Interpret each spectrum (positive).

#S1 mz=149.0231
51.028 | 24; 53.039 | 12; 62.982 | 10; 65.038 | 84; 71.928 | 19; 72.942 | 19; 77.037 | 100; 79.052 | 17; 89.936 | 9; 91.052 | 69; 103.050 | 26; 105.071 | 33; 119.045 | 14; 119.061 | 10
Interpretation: Composition C8H5O3+; not identified further. Much of the strong signal is not assigned to this ion. RT 1042 s.

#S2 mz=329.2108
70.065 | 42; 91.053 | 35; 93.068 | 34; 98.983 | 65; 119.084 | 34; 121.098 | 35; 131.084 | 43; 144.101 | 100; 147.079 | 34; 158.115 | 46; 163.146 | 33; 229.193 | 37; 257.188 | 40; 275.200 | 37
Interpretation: By mass alone: 70.065 C4H8N+. Often a marker: 70.065 (proline immonium); isomers are possible. RT 1035 s.

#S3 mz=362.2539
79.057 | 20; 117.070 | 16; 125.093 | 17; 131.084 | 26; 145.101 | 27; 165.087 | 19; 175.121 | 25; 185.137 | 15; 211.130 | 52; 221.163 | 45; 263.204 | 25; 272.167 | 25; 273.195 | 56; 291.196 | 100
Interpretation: By mass alone: 145.101 C11H13+, 117.070 C9H9+. RT 1040 s.

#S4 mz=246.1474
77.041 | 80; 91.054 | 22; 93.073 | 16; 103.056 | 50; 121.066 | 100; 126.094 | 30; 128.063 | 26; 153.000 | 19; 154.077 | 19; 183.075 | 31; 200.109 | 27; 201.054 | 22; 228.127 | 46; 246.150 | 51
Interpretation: By mass alone: 121.066 C8H9O+, 91.054 C7H7+. Often a marker: 91.054 (benzyl or tropylium); isomers are possible. RT 1032 s.

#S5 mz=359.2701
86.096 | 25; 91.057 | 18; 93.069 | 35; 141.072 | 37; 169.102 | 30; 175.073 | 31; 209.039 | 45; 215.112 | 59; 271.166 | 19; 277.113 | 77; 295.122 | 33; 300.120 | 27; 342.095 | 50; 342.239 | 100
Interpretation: By mass alone: 169.102 C13H13+, 93.069 C7H9+, 86.096 C5H12N+. Often a marker: 86.096 (leucine or isoleucine immonium); isomers are possible. RT 1026 s.

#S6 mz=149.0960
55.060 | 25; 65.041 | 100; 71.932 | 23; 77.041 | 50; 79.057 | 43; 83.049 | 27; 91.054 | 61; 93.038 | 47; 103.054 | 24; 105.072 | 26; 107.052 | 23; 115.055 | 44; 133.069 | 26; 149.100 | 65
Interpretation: Losses from the precursor: C2H6O to 103.054. By mass alone: 91.054 C7H7+. Often a marker: 91.054 (benzyl or tropylium); isomers are possible. RT 1041 s.

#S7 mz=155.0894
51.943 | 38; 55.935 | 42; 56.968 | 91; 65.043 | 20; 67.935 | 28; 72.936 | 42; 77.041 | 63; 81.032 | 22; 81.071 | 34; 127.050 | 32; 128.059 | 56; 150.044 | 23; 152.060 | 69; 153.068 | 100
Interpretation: By mass alone: 81.071 C6H9+. RT 1028 s.

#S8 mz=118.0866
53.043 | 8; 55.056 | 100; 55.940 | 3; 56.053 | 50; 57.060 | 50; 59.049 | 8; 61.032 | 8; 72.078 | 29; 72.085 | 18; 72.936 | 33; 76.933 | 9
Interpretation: Composition C5H12NO2+; not identified further. Much of the strong signal is not assigned to this ion. RT 1038 s.

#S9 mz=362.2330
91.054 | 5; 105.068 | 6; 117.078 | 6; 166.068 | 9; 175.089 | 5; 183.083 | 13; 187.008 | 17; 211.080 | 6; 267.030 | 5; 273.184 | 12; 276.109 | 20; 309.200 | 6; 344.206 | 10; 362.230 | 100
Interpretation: Tentative composition C21H32NO4+. RT 1028 s.

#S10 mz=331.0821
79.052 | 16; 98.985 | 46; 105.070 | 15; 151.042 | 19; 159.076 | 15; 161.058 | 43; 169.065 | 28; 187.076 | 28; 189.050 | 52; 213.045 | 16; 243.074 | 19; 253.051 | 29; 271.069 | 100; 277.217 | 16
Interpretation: By mass alone: 105.070 C8H9+. RT 1037 s.

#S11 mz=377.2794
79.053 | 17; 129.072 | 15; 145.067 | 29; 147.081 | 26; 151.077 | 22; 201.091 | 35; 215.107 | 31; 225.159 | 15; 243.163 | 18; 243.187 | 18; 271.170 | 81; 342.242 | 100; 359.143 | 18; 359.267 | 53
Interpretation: Tentative composition C22H37N2O3+. Estimated probability 0.81. RT 1027 s.
Peak assignments: 147.081: C10H11O+ | 151.077: C9H11O2+ | 201.091: C13H13O2+ | 225.159: C12H21N2O2+ | 243.163: C16H21NO+• | 243.187: C16H23N2+ | 342.242: C22H32NO2+ (loss of H2O + NH3) | 359.267: C22H35N2O2+ (loss of H2O)

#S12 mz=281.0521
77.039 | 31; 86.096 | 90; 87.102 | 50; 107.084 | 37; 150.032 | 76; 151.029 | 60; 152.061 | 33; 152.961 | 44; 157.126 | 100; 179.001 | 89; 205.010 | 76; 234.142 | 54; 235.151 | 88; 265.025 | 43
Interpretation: By mass alone: 86.096 C5H12N+, 77.039 C6H5+. Often a marker: 86.096 (leucine or isoleucine immonium); isomers are possible. RT 1037 s.

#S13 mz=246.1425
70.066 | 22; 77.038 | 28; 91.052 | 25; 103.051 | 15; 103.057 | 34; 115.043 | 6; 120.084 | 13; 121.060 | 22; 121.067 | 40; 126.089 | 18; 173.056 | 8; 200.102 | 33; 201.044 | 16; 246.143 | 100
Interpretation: Losses from the precursor: C2H6O to 200.102. RT 1034 s.

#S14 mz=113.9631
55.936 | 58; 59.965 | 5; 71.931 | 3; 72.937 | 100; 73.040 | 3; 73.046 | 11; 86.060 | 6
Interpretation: Likely inorganic or metal-containing ion. Estimated probability 0.80. RT 1041 s.

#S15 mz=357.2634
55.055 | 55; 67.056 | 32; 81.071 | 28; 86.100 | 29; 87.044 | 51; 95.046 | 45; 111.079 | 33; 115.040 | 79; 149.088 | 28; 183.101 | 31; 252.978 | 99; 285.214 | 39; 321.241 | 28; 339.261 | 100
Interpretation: Tentative composition C20H37O5+. This spectrum alone may not be enough to confirm it. RT 1042 s.

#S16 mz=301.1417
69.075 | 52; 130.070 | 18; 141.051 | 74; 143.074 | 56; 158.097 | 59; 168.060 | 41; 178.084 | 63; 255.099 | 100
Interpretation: Losses from the precursor: C2H6O to 255.099. By mass alone: 158.097 C11H12N+. RT 1042 s.

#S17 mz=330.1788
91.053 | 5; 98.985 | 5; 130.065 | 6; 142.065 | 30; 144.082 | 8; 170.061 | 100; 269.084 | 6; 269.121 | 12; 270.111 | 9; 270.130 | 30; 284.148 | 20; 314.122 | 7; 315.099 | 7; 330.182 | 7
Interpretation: By mass alone: 144.082 C10H10N+, 142.065 C10H8N+, 130.065 C9H8N+. RT 1031 s.

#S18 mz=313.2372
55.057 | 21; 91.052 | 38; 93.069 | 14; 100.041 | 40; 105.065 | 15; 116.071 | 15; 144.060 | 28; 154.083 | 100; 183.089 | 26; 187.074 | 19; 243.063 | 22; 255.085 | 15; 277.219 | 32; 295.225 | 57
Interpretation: Tentative composition C18H33O4+. This spectrum alone may not be enough to confirm it. Much of the strong signal is not assigned to this ion. RT 1034 s.

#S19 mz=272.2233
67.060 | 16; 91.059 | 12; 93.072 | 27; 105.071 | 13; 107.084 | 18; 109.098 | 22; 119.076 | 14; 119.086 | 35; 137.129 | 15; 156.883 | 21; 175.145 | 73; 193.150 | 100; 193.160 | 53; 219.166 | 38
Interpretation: No annotation. RT 1035 s.

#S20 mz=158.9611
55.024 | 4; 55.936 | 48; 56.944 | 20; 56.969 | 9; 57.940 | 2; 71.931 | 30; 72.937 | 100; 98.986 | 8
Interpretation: Likely inorganic or metal-containing ion. Estimated probability 0.80. RT 1043 s.

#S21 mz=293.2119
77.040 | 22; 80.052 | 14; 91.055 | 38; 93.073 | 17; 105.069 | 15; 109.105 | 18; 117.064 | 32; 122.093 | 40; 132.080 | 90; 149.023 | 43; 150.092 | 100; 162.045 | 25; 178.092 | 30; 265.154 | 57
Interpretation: By mass alone: 105.069 C8H9+, 91.055 C7H7+. Often a marker: 91.055 (benzyl or tropylium); isomers are possible. RT 1037 s.

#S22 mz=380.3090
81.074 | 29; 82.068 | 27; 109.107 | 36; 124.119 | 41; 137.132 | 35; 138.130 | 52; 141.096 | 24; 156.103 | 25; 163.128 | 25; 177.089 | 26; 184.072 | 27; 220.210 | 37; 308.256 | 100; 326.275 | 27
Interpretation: By mass alone: 156.103 C8H14NO2+, 137.132 C10H17+. RT 1034 s.

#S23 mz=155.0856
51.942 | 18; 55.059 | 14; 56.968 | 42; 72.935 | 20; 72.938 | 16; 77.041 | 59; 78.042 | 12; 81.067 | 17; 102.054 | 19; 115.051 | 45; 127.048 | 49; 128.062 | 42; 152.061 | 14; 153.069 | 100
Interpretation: Tentative composition C12H11+. Much of the strong signal is not assigned to this ion. RT 1027 s.

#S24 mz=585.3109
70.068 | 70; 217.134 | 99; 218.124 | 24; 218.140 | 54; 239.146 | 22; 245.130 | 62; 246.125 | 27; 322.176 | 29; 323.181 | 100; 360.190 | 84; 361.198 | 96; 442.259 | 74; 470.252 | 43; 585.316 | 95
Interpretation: C30H42N5O7+; most likely C30H41N5O7 as [M+H]+. No structure assigned. Class: Polypeptides. What was isolated is the M+1 isotope of that ion. Estimated probability 0.85. RT 1033 s.

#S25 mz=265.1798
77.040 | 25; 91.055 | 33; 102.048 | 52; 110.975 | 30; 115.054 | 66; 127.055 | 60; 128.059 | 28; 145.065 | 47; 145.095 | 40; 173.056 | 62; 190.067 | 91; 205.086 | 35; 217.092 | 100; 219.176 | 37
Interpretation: Tentative composition C16H25O3+. Much of the strong signal is not assigned to this ion. RT 1032 s.

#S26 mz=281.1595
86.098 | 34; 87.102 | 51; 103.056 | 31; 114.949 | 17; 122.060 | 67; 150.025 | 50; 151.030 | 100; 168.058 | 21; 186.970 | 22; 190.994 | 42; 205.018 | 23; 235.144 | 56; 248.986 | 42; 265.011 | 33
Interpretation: Tentative composition C15H22NO4+. What was isolated is the M+1 isotope of that ion. RT 1039 s.

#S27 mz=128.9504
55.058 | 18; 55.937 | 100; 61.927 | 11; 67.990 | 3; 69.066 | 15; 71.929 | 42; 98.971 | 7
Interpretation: Likely inorganic or metal-containing ion. Estimated probability 0.80. RT 1035 s.

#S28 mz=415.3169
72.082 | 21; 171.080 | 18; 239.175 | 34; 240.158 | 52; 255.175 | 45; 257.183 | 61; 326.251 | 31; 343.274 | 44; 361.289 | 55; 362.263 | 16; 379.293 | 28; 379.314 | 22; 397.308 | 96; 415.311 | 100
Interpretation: Losses from the precursor: H2O to 397.308. RT 1036 s.

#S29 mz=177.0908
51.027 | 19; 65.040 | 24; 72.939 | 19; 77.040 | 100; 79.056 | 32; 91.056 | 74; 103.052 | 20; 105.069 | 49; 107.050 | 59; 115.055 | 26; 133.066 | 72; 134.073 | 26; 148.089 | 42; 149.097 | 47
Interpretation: Tentative composition C11H13O2+. This spectrum alone may not be enough to confirm it. RT 1042 s.

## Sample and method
Source given for the study: vinegar
MS platform: Agilent 5977B,  TripleTOF5600
This injection: material: commercial vinegar
Title: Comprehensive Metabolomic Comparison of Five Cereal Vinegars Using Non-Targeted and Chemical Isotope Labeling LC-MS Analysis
Keywords: GC-MS, LC-MS
Repository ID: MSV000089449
